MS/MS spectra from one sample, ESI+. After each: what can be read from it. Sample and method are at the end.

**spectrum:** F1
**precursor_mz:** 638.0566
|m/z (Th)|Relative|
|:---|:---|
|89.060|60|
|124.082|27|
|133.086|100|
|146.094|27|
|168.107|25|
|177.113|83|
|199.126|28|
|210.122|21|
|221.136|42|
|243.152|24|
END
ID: By mass alone: 89.060 C4H9O2+. No formula scored well. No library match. RT = 4.0 min

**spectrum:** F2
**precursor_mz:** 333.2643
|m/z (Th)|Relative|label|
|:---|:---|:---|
|81.071|20||
|95.086|20|C7H11+|
|127.110|20||
|139.108|15||
|153.127|15|C10H17O+|
|183.140|20||
|201.146|22||
|261.219|17|C18H29O+ loss of H8O4|
|279.231|100|C18H31O2+ loss of 3 H2O|
|280.237|19||
END
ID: Likely formula C18H36O5 ([M+H]+, ion C18H37O5+). A better scan would help confirm this. (p = 0.76). RT = 4.8 min.
Possible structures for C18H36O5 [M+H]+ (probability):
- Isophloionolic acid, O=C(O)CCCCCCCC(O)C(O)CCCCCCCCO, p=0.13
- 9,10,13-trihydroxystearic acid, CCCCCC(O)CCC(O)C(O)CCCCCCCC(=O)O, p=0.05
- 9,10,12-trihydroxyoctadecanoic acid, CCCCCCC(O)CC(O)C(O)CCCCCCCC(=O)O, p=0.04
- something else, p=0.78

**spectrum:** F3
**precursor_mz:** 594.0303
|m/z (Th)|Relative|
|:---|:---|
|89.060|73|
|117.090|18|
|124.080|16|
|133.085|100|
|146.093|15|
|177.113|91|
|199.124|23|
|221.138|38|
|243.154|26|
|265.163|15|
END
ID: By mass alone: 89.060 C4H9O2+. No formula scored well. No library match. RT = 4.0 min

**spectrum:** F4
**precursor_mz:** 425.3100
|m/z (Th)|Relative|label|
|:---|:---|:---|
|109.104|11||
|111.075|11||
|117.090|100|C6H13O2+|
|175.093|9||
|211.081|10|C7H15O7+|
|221.138|9|C10H21O5+|
|361.850|10||
|391.111|12||
|413.152|10||
|425.312|43|precursor|
END
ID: [M+H]+ of C21H44O8; best candidate, uncertain: PPG (7), CC(O)COC(C)COC(C)COC(C)COC(C)COC(C)COC(C)CO. (p = 0.60). RT = 4.1 min.
Possible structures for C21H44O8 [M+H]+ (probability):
- PPG (7), CC(O)COC(C)COC(C)COC(C)COC(C)COC(C)COC(C)CO, p=0.60
- CC(O)COCC(C)OCC(C)OCC(C)OCC(C)OCC(C)OCC(C)O, p=0.09
- something else, p=0.31

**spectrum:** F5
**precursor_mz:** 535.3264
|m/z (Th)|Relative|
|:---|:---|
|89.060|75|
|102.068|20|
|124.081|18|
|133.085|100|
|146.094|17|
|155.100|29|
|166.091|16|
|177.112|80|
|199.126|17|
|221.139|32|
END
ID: Best ion formula, uncertain: C30H47O8+. A better scan would help confirm this. (p = 0.79). RT = 3.9 min

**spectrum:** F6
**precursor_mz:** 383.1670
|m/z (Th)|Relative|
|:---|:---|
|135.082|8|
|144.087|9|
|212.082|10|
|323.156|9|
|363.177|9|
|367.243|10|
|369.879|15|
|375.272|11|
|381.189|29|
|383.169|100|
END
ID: Best ion formula, uncertain: C17H28NaO8+. A better scan would help confirm this. RT = 4.6 min

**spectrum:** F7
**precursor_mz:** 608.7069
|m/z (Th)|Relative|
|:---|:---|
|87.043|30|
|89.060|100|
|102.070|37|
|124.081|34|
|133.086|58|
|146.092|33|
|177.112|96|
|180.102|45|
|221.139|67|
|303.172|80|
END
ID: By mass alone: 89.060 C4H9O2+, 87.043 C4H7O2+. No formula scored well. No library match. RT = 4.0 min

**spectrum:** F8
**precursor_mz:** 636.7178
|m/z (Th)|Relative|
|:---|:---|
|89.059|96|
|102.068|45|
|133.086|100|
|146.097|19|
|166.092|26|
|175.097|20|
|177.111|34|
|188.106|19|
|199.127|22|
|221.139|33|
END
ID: By mass alone: 146.097 C10H12N+, 89.059 C4H9O2+. No formula scored well. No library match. RT = 4.0 min

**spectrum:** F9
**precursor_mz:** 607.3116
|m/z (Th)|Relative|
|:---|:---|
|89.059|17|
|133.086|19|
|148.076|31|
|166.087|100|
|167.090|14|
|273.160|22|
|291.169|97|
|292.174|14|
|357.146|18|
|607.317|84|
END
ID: By mass alone: 166.087 C9H12NO2+, 89.059 C4H9O2+. No formula scored well. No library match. RT = 4.3 min

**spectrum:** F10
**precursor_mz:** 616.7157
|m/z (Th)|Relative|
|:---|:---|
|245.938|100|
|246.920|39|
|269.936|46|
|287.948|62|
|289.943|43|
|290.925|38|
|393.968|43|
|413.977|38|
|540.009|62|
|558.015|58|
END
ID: Reads as inorganic or metal-containing ion. (p = 0.80). RT = 4.6 min

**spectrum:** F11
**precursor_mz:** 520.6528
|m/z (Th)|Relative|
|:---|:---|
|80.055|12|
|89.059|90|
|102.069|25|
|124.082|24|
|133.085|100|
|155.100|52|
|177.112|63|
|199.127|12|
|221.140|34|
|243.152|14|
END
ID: By mass alone: 89.059 C4H9O2+. No formula scored well. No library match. RT = 3.9 min

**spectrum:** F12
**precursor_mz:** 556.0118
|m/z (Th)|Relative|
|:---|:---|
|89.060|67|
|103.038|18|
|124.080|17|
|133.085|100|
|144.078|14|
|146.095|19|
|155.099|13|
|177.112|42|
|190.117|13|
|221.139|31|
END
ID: By mass alone: 103.038 C4H7O3+, 89.060 C4H9O2+. No formula scored well. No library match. RT = 3.9 min

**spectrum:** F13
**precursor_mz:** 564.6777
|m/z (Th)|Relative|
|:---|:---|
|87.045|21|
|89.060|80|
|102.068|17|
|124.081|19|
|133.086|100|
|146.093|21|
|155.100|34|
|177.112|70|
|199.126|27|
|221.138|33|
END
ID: By mass alone: 89.060 C4H9O2+, 87.045 C4H7O2+. No formula scored well. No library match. RT = 3.9 min

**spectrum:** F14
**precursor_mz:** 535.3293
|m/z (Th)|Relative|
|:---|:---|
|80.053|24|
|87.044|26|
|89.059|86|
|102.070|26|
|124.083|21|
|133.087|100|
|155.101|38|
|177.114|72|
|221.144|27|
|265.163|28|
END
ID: By mass alone: 89.059 C4H9O2+, 87.044 C4H7O2+. No formula scored well. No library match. RT = 3.9 min

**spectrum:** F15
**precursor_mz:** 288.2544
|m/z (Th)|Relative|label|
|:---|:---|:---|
|88.075|19|C4H10NO+|
|120.065|5|C4H10NO3+|
|149.130|10||
|153.122|5||
|168.087|7||
|169.159|6|C11H21O+|
|242.107|7||
|242.247|35|C15H32NO+ loss of CH2O2|
|243.233|6||
|288.253|100|precursor|
END
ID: Best ion formula, uncertain: C16H34NO3+. (p = 0.87). RT = 4.8 min.
Possible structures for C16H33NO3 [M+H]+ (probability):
- 2-amino-3-tridecoxypropanoic acid, CCCCCCCCCCCCCOCC(N)C(=O)O, p=0.14
- 2-(dodecylamino)-4-hydroxybutanoic acid, CCCCCCCCCCCCNC(CCO)C(=O)O, p=0.04
- something else, p=0.82

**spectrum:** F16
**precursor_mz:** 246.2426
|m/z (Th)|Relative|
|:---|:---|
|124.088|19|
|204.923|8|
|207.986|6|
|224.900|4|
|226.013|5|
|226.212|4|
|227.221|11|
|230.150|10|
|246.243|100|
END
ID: Best ion formula, uncertain: C14H32NO2+. RT = 4.4 min

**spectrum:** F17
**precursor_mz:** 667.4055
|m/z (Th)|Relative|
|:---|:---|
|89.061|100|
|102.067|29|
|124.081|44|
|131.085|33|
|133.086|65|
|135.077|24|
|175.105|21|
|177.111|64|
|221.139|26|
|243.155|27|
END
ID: By mass alone: 131.085 C10H11+. No formula scored well. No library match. RT = 4.1 min

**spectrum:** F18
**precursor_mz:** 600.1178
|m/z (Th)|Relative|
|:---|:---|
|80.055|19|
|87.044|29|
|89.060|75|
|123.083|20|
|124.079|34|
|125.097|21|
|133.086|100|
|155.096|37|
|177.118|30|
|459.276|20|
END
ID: By mass alone: 125.097 C8H13O+, 89.060 C4H9O2+, 87.044 C4H7O2+. No formula scored well. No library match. RT = 4.2 min

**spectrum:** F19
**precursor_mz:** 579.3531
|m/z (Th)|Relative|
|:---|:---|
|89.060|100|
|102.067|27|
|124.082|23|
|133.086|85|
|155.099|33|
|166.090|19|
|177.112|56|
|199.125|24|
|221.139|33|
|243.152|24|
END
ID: Best ion formula, uncertain: C32H51O9+. A better scan would help confirm this. (p = 0.82). RT = 4.0 min

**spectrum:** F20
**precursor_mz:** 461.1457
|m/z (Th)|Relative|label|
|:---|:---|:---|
|133.091|11||
|149.024|24|C8H5O3+|
|163.039|42|C9H7O3+|
|193.049|33|C10H9O4+|
|207.067|100||
|208.069|11||
|237.075|64|C12H13O5+|
|417.116|22|C21H21O9+ loss of C2H4O|
|429.117|12|C22H21O9+ loss of CH4O|
|459.264|15||
END
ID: Best ion formula, uncertain: C23H25O10+. A better scan would help confirm this. (p = 0.82). RT = 4.7 min

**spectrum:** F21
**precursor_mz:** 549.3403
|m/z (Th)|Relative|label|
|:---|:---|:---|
|87.043|23|C4H7O2+|
|89.060|95||
|102.068|36||
|133.086|100||
|155.097|18||
|177.113|38||
|188.102|15|C7H14N3O3+|
|221.136|22||
|265.163|22||
|547.305|27||
END
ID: Best ion formula, uncertain: C32H45N4O4+. A better scan would help confirm this. (p = 0.59). RT = 4.1 min

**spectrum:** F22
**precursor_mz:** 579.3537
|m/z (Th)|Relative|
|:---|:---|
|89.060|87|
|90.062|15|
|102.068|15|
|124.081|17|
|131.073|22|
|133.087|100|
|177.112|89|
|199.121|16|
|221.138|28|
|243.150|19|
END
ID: Best ion formula, uncertain: C32H51O9+. A better scan would help confirm this. RT = 4.0 min

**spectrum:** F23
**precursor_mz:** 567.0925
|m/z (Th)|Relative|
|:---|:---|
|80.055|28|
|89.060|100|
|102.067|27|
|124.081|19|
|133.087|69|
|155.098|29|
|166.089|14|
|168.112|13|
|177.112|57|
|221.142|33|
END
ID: By mass alone: 168.112 C8H14N3O+, 89.060 C4H9O2+. No formula scored well. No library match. RT = 4.1 min

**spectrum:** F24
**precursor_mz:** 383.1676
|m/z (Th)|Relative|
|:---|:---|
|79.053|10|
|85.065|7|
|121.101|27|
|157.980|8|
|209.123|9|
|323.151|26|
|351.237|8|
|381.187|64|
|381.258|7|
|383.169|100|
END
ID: Best ion formula, uncertain: C17H28NaO8+. A better scan would help confirm this. RT = 4.7 min

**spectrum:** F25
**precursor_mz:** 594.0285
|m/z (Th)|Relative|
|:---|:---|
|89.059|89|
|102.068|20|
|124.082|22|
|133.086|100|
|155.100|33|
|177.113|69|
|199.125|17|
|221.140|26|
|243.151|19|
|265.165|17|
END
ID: By mass alone: 89.059 C4H9O2+. No formula scored well. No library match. RT = 4.0 min

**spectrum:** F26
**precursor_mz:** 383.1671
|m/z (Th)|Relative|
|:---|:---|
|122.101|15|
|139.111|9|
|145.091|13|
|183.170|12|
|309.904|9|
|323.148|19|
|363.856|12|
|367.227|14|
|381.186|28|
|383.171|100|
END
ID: No formula scored well. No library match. RT = 4.6 min

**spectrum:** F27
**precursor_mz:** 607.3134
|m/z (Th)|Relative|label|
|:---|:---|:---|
|89.060|25||
|133.084|19||
|148.075|48|C9H10NO+|
|166.086|80|C9H12NO2+|
|167.084|24||
|177.113|23||
|273.156|18||
|291.170|100|C16H23N2O3+|
|357.140|16|C14H21N4O7+|
|607.314|57|precursor|
END
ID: Best ion formula, uncertain: C33H43N4O7+. A better scan would help confirm this. (p = 0.77). RT = 4.3 min

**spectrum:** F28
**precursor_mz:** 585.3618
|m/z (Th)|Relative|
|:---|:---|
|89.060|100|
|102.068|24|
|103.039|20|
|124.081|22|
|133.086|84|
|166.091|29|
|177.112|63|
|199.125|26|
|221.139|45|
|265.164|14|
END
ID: By mass alone: 103.039 C4H7O3+, 89.060 C4H9O2+. No formula scored well. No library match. RT = 4.0 min

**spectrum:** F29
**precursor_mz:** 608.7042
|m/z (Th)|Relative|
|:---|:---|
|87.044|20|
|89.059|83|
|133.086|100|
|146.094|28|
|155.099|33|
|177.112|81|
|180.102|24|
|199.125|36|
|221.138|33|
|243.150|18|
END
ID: By mass alone: 89.059 C4H9O2+, 87.044 C4H7O2+. No formula scored well. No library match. RT = 4.0 min

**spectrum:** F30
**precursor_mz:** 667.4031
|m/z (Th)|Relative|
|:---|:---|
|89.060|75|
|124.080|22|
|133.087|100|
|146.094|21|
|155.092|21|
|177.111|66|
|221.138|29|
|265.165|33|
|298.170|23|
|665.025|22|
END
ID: By mass alone: 89.060 C4H9O2+. No formula scored well. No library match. RT = 4.1 min

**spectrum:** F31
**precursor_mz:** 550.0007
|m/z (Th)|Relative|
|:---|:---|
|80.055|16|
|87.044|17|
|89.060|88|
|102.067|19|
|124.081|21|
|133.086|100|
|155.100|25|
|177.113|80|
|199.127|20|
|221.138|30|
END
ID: By mass alone: 89.060 C4H9O2+, 87.044 C4H7O2+. No formula scored well. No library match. RT = 3.9 min

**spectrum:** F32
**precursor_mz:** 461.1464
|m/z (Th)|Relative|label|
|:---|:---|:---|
|133.062|10||
|163.038|22|C9H7O3+|
|193.050|41|C10H9O4+|
|207.067|76||
|208.068|15||
|237.076|100|C12H13O5+|
|417.123|18||
|429.109|9||
|443.118|10||
|444.138|15|C23H24O9+•|
END
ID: Best ion formula, uncertain: C23H25O10+. A better scan would help confirm this. (p = 0.83). RT = 4.7 min.
Possible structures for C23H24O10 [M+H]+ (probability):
- COCCOC(=O)c1ccc(C(=O)OCCOC(=O)c2ccc(C(=O)OCCO)cc2)cc1, p=0.14
- something else, p=0.86

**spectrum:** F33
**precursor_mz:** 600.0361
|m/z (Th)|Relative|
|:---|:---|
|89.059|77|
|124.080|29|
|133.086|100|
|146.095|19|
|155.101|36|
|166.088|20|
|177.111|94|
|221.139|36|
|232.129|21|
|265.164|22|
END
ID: By mass alone: 89.059 C4H9O2+. No formula scored well. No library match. RT = 4.0 min

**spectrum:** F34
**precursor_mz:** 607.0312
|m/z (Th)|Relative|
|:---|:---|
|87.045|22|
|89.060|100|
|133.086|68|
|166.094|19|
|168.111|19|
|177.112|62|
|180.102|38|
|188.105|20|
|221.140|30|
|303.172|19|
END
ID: By mass alone: 89.060 C4H9O2+. No formula scored well. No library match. RT = 4.0 min

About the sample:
Sample origin: Homo sapiens
Mass spectrometer: maXis
Preparation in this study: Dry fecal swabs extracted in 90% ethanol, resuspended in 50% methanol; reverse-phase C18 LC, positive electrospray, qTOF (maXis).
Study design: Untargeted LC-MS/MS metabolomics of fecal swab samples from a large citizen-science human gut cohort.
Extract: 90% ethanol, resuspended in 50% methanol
Clinical group: healthy
Material: feces
Data set: AmericanGut3K dataset
